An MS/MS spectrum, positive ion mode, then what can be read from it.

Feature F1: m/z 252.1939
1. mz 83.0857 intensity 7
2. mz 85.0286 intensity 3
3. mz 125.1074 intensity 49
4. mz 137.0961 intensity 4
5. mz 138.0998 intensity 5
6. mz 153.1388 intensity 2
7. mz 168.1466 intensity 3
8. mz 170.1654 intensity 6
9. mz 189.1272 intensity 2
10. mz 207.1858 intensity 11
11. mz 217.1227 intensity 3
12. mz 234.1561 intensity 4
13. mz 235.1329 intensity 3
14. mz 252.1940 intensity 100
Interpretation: The ion is C13H27NNaO2+. This ion alone may not settle the call. Observed at 7.6 min.

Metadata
Source given for the study: environmental samples
MS platform: Q Exactive
Preparation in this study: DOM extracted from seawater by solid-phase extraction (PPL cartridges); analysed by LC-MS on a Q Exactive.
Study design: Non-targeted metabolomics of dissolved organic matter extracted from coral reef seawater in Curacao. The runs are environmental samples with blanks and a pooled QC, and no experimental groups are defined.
Run details: material: coral reef seawater dissolved organic matter; extract: solid-phase extraction (PPL); method: Q Exactive LC-MS; setting: coral reef
Study: DOM - Curacao Coral Reef
Repository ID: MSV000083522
